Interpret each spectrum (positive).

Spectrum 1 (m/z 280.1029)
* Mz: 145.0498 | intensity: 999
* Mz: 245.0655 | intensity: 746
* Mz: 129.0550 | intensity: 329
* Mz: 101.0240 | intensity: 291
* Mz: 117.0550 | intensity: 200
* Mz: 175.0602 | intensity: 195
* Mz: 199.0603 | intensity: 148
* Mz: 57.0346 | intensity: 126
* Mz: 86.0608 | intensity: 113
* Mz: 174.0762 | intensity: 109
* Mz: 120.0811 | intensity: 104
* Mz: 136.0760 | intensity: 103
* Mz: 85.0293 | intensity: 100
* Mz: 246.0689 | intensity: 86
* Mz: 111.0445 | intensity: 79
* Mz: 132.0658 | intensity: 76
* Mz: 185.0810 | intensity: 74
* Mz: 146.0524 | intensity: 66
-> C10H18NO8+; most likely C10H14O8 as [M+NH4]+. No structure assigned. This scan alone may not settle the call. (p = 0.74). Observed at 2.0 min.
Peaks: 245.0655 = C10H13O7+; 199.0603 = C9H11O5+; 185.0810 = C9H13O4+; 175.0602 = C7H11O5+; 174.0762 = C7H12NO4+; 145.0498 = C6H9O4+; 129.0550 = C6H9O3+; 117.0550 = C5H9O3+; 111.0445 = C6H7O2+; 101.0240 = C4H5O3+; 85.0293 = C4H5O2+; 57.0346 = C3H5O+

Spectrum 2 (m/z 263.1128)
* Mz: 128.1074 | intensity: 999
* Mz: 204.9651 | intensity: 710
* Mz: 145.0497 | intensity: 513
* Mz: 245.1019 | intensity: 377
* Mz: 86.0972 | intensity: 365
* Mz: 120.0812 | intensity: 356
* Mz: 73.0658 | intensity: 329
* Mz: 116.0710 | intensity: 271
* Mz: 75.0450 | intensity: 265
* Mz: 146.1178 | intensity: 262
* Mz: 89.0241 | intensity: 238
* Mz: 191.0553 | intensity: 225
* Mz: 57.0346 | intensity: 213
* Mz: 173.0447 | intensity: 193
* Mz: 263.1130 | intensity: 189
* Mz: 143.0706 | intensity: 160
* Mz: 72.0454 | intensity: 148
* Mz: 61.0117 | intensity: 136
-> Low-mass fragments fit 120.0812 C8H10N+, 116.0710 C5H10NO2+, 89.0241 C3H5O3+, 86.0972 C5H12N+, 75.0450 C3H7O2+, 73.0658 C4H9O+, 72.0454 C3H6NO+, 57.0346 C3H5O+. Often a marker: 120.0812 (phenylalanine immonium), 86.0972 (leucine or isoleucine immonium); isomers are possible. Observed at 2.0 min.

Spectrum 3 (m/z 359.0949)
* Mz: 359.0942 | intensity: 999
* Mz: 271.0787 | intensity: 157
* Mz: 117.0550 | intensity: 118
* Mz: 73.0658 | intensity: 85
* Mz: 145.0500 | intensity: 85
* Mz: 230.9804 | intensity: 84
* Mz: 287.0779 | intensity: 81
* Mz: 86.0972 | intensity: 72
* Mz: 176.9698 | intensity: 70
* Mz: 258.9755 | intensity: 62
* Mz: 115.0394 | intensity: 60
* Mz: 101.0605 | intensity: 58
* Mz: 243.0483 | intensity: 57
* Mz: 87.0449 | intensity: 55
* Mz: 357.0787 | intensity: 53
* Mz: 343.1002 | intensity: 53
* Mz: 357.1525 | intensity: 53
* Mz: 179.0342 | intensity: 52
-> Low-mass fragments fit 117.0550 C5H9O3+, 115.0394 C5H7O3+, 101.0605 C5H9O2+, 87.0449 C4H7O2+, 86.0972 C5H12N+, 73.0658 C4H9O+. Often a marker: 86.0972 (leucine or isoleucine immonium); isomers are possible. Ranked ion formulas (unconfirmed): C11H23N2O7S2+ (85% of fragment height). Observed at 2.0 min.

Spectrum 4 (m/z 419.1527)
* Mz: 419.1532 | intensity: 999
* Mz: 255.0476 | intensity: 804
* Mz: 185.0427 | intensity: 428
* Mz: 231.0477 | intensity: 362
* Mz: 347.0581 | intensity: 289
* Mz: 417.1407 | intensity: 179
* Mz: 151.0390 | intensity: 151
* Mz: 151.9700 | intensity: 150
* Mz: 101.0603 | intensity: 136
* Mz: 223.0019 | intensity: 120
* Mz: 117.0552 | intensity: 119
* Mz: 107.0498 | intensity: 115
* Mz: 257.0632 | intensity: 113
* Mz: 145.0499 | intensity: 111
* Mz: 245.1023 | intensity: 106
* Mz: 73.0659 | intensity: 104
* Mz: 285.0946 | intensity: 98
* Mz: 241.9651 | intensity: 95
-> Low-mass fragments fit 117.0552 C5H9O3+, 101.0603 C5H9O2+, 73.0659 C4H9O+. Observed at 2.1 min.

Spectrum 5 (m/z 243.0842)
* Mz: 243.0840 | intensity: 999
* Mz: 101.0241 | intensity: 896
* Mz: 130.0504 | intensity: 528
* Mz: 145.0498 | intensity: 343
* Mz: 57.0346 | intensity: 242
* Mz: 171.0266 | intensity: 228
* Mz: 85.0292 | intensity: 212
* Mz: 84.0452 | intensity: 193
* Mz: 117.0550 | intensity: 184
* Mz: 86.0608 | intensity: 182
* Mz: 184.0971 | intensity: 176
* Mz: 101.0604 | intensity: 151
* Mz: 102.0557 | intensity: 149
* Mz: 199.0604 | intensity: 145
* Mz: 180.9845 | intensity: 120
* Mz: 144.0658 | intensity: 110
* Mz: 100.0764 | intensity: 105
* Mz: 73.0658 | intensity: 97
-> Low-mass fragments fit 117.0550 C5H9O3+, 102.0557 C4H8NO2+, 101.0604 C5H9O2+, 101.0241 C4H5O3+, 100.0764 C5H10NO+, 86.0608 C4H8NO+, 85.0292 C4H5O2+, 84.0452 C4H6NO+, 73.0658 C4H9O+, 57.0346 C3H5O+. Often a marker: 84.0452 (glutamate or glutamine fragment); isomers are possible. Observed at 2.1 min.

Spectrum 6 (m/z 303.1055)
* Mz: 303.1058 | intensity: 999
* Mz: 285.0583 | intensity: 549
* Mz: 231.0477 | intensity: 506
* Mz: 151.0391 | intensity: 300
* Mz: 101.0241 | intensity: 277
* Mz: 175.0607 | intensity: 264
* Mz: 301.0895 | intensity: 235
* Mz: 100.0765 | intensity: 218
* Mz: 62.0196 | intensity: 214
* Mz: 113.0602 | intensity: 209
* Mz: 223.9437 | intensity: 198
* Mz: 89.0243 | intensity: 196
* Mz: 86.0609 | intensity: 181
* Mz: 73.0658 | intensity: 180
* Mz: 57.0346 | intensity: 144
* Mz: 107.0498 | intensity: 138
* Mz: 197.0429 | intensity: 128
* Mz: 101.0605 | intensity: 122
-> Tentative composition C11H20NaO8+. This scan alone may not settle the call. (p = 0.81). Observed at 2.1 min.
Peaks: 303.1058 = C11H20NaO8+ precursor; 231.0477 = C7H12NaO7+; 197.0429 = C7H10NaO5+; 175.0607 = C7H11O5+; 151.0391 = C8H7O3+; 113.0602 = C6H9O2+; 107.0498 = C7H7O+; 101.0605 = C5H9O2+; 101.0241 = C4H5O3+; 89.0243 = C3H5O3+; 73.0658 = C4H9O+; 57.0346 = C3H5O+

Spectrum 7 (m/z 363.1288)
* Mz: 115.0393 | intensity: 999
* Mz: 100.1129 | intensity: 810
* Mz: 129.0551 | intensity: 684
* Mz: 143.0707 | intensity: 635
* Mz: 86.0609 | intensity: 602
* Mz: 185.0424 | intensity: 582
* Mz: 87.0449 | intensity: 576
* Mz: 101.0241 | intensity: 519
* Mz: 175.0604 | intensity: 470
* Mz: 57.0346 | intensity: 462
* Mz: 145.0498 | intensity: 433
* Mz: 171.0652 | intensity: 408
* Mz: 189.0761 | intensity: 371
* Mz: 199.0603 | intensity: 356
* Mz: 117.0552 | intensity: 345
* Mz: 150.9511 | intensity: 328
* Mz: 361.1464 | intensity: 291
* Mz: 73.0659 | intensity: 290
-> Low-mass fragments fit 117.0552 C5H9O3+, 115.0393 C5H7O3+, 101.0241 C4H5O3+, 100.1129 C6H14N+, 87.0449 C4H7O2+, 86.0609 C4H8NO+, 73.0659 C4H9O+, 57.0346 C3H5O+. Observed at 2.1 min.

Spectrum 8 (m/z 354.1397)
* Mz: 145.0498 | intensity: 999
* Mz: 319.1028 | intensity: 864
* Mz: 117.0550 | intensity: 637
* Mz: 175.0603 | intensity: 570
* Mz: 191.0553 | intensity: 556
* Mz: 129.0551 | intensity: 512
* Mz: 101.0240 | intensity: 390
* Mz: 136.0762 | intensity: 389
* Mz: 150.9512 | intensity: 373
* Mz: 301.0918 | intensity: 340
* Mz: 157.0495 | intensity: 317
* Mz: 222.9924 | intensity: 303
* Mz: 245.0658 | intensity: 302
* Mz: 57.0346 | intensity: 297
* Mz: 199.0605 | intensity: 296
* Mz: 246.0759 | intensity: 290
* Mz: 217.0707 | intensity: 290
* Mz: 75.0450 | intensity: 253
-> The ion is C13H24NO10+. This scan alone may not settle the call. (p = 0.95). Observed at 2.1 min.
Peaks: 319.1028 = C13H19O9+; 301.0918 = C13H17O8+; 246.0759 = C10H14O7+•; 245.0658 = C10H13O7+; 217.0707 = C9H13O6+; 191.0553 = C7H11O6+; 175.0603 = C7H11O5+; 157.0495 = C7H9O4+; 145.0498 = C6H9O4+; 129.0551 = C6H9O3+; 117.0550 = C5H9O3+; 101.0240 = C4H5O3+; 75.0450 = C3H7O2+; 57.0346 = C3H5O+

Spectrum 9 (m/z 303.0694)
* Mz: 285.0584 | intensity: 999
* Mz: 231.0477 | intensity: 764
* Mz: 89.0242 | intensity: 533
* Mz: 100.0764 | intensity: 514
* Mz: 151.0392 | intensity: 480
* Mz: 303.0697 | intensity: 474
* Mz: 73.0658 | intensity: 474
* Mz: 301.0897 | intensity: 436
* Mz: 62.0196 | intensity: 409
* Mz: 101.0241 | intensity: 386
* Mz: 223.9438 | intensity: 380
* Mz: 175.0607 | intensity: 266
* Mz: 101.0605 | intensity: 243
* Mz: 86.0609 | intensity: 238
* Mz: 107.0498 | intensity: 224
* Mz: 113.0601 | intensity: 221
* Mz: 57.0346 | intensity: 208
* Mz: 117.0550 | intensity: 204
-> Low-mass fragments fit 117.0550 C5H9O3+, 101.0605 C5H9O2+, 101.0241 C4H5O3+, 100.0764 C5H10NO+, 89.0242 C3H5O3+, 86.0609 C4H8NO+, 73.0658 C4H9O+, 57.0346 C3H5O+. Observed at 2.1 min.

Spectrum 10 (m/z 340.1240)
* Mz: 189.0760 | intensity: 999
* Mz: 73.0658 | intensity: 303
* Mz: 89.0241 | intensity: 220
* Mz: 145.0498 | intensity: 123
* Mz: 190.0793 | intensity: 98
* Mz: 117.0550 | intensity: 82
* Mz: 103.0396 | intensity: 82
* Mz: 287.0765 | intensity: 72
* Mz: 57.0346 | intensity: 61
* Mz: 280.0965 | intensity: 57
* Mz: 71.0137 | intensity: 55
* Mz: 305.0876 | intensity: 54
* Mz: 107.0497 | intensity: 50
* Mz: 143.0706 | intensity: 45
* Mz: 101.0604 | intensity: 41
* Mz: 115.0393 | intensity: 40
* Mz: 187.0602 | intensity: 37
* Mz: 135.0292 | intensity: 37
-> C12H22NO10+; most likely C12H18O10 as [M+NH4]+. No structure assigned. This scan alone may not settle the call. (p = 0.77). Observed at 2.1 min.
Peaks: 305.0876 = C12H17O9+; 287.0765 = C12H15O8+; 189.0760 = C8H13O5+; 145.0498 = C6H9O4+; 117.0550 = C5H9O3+; 107.0497 = C7H7O+; 103.0396 = C4H7O3+; 101.0604 = C5H9O2+; 89.0241 = C3H5O3+; 73.0658 = C4H9O+; 71.0137 = C3H3O2+; 57.0346 = C3H5O+

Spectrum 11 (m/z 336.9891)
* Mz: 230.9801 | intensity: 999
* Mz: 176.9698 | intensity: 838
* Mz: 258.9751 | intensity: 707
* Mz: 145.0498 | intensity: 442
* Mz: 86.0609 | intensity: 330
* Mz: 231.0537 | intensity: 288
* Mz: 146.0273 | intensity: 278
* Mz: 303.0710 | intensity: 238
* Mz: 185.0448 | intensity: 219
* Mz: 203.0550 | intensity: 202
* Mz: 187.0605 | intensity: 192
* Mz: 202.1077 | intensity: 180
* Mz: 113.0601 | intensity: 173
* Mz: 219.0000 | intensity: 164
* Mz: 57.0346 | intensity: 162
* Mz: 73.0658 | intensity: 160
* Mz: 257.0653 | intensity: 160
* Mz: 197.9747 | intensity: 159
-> Reads as inorganic or metal-containing ion. This scan alone may not settle the call. (p = 0.77). Observed at 2.1 min.

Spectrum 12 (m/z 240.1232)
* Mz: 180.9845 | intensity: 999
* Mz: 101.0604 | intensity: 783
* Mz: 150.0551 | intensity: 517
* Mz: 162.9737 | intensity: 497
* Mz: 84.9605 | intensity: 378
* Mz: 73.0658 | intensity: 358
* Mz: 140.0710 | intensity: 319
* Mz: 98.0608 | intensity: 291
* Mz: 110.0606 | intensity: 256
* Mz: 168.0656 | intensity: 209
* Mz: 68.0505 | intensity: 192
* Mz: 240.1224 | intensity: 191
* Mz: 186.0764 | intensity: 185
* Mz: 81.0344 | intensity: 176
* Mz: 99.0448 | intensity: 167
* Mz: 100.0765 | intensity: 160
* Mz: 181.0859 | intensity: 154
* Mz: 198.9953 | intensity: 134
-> Low-mass fragments fit 101.0604 C5H9O2+, 100.0765 C5H10NO+, 99.0448 C5H7O2+, 98.0608 C5H8NO+, 81.0344 C5H5O+, 73.0658 C4H9O+, 68.0505 C4H6N+. Observed at 2.1 min.

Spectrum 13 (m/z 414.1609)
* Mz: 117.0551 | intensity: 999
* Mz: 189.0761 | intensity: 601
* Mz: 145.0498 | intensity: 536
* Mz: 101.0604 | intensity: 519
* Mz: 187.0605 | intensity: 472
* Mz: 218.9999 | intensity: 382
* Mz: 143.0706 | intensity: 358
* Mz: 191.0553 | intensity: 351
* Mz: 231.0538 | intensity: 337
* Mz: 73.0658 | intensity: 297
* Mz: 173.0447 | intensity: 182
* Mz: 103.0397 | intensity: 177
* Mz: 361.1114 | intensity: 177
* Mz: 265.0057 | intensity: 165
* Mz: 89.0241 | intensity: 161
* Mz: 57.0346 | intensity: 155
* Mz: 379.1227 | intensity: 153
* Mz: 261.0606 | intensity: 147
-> C15H28NO12+; most likely C15H24O12 as [M+NH4]+. No structure assigned. This scan alone may not settle the call. (p = 0.74). Observed at 2.1 min.
Peaks: 379.1227 = C15H23O11+; 218.9999 = C3H7O11+; 191.0553 = C7H11O6+; 189.0761 = C8H13O5+; 187.0605 = C8H11O5+; 173.0447 = C7H9O5+; 145.0498 = C6H9O4+; 117.0551 = C5H9O3+; 103.0397 = C4H7O3+; 101.0604 = C5H9O2+; 89.0241 = C3H5O3+; 73.0658 = C4H9O+; 57.0346 = C3H5O+

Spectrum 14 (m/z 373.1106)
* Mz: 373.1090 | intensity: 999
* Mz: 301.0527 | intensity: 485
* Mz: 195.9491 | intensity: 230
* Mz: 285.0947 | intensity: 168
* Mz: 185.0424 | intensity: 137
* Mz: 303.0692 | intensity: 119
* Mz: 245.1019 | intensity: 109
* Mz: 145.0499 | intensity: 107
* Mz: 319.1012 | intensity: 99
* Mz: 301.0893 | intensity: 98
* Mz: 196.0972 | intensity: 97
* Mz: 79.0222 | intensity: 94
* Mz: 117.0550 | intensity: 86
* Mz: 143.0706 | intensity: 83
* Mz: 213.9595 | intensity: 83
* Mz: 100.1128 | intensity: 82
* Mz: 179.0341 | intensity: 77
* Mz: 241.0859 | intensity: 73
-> Low-mass fragments fit 117.0550 C5H9O3+, 100.1128 C6H14N+. Observed at 2.1 min.

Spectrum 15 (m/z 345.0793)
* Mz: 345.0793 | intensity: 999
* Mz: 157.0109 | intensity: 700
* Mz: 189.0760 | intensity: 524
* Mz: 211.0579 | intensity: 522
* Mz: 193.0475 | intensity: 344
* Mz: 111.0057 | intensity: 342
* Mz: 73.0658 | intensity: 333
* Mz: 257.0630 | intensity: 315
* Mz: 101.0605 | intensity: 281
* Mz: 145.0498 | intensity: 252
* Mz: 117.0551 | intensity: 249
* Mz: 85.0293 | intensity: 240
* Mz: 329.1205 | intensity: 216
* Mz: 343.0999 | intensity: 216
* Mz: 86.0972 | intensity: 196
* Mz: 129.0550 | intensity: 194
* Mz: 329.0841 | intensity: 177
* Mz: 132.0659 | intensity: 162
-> Low-mass fragments fit 132.0659 C5H10NO3+, 117.0551 C5H9O3+, 101.0605 C5H9O2+, 86.0972 C5H12N+, 85.0293 C4H5O2+, 73.0658 C4H9O+. Often a marker: 86.0972 (leucine or isoleucine immonium); isomers are possible. Observed at 2.1 min.

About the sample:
Organism: Fusarium fujikuroi
Acquired on: Q Exactive
Treatment: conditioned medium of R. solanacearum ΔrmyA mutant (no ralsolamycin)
Medium: high-nitrogen ICI medium (60 mM NH4NO3)
Material: culture extract
Dataset: Fusarium
